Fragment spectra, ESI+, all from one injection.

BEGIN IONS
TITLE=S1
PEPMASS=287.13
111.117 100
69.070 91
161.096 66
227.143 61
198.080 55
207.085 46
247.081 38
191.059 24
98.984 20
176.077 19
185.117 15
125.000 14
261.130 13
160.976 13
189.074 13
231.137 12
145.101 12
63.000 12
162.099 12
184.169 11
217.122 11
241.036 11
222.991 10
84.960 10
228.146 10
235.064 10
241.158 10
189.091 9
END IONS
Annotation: By mass alone: 145.101 C11H13+, 111.117 C8H15+. No formula scored well. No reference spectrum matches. Observed at 31.9 min.

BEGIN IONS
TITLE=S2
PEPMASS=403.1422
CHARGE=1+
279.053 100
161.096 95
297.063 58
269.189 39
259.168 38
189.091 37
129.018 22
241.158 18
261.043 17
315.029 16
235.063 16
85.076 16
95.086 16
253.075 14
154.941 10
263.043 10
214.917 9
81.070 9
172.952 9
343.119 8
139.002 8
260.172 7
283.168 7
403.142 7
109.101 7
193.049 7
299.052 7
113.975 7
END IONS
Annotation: By mass alone: 161.096 C11H13O+, 129.018 C5H5O4+, 109.101 C8H13+, 95.086 C7H11+, 85.076 C4H9N2+, 81.070 C6H9+. No formula scored well. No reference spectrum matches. Observed at 32.1 min.

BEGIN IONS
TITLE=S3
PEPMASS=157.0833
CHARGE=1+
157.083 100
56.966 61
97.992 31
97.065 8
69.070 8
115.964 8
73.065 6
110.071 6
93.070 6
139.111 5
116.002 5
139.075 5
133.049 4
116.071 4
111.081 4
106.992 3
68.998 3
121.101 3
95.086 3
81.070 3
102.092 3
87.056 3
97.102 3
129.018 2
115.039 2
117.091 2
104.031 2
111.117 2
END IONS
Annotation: By mass alone: 116.071 C5H10NO2+, 110.071 C5H8N3+. No formula scored well. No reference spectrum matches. Observed at 31.9 min.

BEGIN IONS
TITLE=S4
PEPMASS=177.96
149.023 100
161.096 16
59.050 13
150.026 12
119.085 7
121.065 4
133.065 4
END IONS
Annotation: No formula scored well. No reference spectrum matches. Observed at 32.4 min.

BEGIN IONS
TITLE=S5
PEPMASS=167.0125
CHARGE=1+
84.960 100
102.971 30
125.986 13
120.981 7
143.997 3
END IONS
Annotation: Probably not a sample metabolite as such: calcium adduct ion, CaC5H7N2O2+. Observed at 32.2 min.

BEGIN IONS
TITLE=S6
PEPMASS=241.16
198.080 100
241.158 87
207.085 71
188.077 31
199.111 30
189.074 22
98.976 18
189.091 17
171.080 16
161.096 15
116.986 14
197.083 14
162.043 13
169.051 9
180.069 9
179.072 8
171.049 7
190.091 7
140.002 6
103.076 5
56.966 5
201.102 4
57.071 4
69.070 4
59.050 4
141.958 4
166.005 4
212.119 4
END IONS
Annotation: No formula scored well. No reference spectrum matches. Observed at 31.9 min.

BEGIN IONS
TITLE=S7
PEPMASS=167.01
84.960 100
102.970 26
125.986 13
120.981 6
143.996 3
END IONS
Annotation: Probably not a sample metabolite as such: calcium adduct ion, CaC3H8N2O2Na+. Observed at 31.8 min.

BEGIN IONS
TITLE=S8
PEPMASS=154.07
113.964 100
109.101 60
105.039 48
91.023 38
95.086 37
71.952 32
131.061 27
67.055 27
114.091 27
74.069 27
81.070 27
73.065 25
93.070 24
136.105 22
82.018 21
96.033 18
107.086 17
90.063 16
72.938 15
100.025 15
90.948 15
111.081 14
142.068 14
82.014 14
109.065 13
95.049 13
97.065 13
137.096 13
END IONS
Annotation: By mass alone: 107.086 C8H11+, 95.086 C7H11+, 93.070 C7H9+. No formula scored well. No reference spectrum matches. Observed at 31.8 min.

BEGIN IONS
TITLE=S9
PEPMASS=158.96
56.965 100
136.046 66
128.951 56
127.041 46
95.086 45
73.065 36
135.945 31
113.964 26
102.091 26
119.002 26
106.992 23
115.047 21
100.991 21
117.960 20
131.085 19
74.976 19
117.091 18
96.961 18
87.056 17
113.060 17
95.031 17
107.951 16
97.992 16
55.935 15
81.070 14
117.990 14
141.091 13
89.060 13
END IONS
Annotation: No formula scored well. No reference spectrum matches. Observed at 31.8 min.

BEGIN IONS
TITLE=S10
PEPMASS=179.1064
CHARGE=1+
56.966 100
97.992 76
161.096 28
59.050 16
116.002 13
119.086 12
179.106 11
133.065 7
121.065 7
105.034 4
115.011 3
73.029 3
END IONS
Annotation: By mass alone: 121.065 C8H9O+, 119.086 C9H11+. No formula scored well. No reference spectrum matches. Observed at 32.5 min.

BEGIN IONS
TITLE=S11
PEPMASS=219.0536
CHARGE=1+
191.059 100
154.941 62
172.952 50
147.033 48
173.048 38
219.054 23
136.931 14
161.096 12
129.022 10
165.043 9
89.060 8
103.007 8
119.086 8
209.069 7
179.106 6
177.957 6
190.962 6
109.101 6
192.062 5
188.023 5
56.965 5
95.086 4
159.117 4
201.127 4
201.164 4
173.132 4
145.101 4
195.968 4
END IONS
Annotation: By mass alone: 89.060 C4H9O2+. No formula scored well. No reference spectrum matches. Observed at 32.5 min.

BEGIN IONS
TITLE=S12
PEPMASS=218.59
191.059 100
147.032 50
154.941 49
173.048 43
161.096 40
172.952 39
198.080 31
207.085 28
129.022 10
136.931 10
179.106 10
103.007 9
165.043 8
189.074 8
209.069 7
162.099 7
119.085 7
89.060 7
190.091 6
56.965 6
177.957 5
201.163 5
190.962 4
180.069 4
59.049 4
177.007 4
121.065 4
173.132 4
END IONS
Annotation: No formula scored well. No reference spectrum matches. Observed at 31.9 min.

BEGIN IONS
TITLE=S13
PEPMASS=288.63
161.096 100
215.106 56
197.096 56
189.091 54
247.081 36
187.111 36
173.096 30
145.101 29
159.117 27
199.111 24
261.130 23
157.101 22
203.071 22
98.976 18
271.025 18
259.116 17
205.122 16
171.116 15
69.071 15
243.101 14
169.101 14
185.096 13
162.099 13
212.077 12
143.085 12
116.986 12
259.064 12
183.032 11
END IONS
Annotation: No formula scored well. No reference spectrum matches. Observed at 32.1 min.

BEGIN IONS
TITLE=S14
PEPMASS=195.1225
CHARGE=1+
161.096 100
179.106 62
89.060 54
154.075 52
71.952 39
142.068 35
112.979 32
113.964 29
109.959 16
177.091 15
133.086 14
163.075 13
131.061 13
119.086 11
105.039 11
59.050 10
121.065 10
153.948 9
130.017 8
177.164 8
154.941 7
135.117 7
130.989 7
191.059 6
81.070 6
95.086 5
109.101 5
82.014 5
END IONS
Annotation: By mass alone: 133.086 C6H13O3+, 95.086 C7H11+, 89.060 C4H9O2+. Commonly read as 89.060 (polyethylene glycol unit), though other structures fit. No formula scored well. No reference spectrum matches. Observed at 31.9 min.

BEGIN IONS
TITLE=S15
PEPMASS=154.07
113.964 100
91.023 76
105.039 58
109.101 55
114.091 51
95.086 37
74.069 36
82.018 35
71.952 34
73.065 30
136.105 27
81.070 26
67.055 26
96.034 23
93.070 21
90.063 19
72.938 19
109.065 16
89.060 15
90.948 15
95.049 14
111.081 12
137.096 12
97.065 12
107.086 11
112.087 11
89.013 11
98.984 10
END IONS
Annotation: By mass alone: 107.086 C8H11+, 95.086 C7H11+, 93.070 C7H9+. No formula scored well. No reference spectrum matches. Observed at 32.5 min.

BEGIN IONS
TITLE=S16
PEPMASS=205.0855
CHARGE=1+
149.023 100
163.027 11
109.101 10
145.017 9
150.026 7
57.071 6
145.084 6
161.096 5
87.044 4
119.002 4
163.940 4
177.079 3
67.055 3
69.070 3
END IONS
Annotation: By mass alone: 161.096 C11H13O+, 109.101 C8H13+. No formula scored well. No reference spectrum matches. Observed at 31.8 min.

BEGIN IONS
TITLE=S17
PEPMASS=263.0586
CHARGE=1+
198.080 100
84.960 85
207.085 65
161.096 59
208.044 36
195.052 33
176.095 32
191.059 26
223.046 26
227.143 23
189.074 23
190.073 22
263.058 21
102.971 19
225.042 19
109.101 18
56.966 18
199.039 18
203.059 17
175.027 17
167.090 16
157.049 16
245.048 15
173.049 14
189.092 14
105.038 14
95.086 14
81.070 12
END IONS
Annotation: By mass alone: 157.049 C7H9O4+, 109.101 C8H13+, 95.086 C7H11+. No formula scored well. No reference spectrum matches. Observed at 32.3 min.

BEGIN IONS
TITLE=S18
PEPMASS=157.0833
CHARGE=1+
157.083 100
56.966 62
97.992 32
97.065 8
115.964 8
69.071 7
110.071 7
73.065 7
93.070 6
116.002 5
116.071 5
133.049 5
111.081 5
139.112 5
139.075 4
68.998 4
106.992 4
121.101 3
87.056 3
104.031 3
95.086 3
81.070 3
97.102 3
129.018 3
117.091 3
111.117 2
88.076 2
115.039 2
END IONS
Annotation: By mass alone: 116.071 C5H10NO2+, 110.071 C5H8N3+. No formula scored well. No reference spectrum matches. Observed at 32.3 min.

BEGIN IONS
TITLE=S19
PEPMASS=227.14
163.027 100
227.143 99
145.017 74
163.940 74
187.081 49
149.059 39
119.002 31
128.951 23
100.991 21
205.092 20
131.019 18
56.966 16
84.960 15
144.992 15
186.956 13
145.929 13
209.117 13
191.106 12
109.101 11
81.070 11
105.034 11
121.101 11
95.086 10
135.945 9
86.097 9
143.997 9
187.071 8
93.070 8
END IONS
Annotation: By mass alone: 109.101 C8H13+, 95.086 C7H11+, 93.070 C7H9+. No formula scored well. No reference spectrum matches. Observed at 32.3 min.

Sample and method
Source: Aspergillus wentii
Acquired on: Q Exactive
Study: FAC-MS A terreus
Repository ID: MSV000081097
